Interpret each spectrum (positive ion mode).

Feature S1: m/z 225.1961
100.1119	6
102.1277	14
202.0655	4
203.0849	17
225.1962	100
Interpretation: Main product ions: 102.1277 C6H16N+, 100.1119 C6H14N+. Tentative composition C13H25N2O+. The spectrum may be mixed. tR 217 s. CE 21.

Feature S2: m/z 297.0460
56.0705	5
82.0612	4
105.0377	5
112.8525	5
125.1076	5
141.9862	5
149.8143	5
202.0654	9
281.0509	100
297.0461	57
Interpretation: Likely siloxane background ion. This scan alone may not settle the call. The spectrum may be mixed. tR 218 s. CE 21.

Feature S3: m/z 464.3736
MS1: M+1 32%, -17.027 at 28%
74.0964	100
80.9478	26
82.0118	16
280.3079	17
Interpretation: Tentative composition C28H50NO4+. tR 217 s. CE 21.

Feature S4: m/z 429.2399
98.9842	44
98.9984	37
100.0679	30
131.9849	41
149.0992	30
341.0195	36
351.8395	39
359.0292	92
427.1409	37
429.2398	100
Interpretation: Likely siloxane background ion. This scan alone may not settle the call. tR 216 s. CE 21.

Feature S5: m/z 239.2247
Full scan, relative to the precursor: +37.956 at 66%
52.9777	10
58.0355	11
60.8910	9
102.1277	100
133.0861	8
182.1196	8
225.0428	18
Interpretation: Formula: undetermined. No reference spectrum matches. tR 216 s. CE 21.

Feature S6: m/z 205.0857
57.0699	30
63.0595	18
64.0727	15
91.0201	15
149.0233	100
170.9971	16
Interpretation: Neutral losses: C4H8 to 149.0233. Assigned ions: 149.0233 C8H5O3+, 57.0699 C4H9+. Tentative composition C12H13O3+. tR 218 s. CE 21.
Chance of each structure for C12H14O4 [M+H-H2O]+: Diethyl phthalate, CCOC(=O)c1ccccc1C(=O)OCC, p=0.30; Monobutyl phthalate, CCCCOC(=O)c1ccccc1C(=O)O, p=0.05; something else, p=0.65

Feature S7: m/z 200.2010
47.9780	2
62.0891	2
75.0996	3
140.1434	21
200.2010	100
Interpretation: Ion C12H26NO+, likely [M+H]+ of C12H25NO; structure open. tR 215 s. CE 21.

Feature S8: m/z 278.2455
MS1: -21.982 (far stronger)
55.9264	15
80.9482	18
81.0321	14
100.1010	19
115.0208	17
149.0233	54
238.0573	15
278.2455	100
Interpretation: Tentative composition C16H33NNaO+. Another ion of the same compound would help confirm this. tR 216 s. CE 21.

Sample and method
Organism or sample type: Homo sapiens; human cytomegalovirus
MS platform: Thermo Orbitrap Exploris 240
Treatment: HCMV infection with vehicle (water)
Material: cultured primary fibroblast cells
Time: 72 hours post infection
Strain: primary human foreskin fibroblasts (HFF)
Method: positive mode, reversed phase C18
Sample metadata: dna synthesis inhibtor: H20 Time
Data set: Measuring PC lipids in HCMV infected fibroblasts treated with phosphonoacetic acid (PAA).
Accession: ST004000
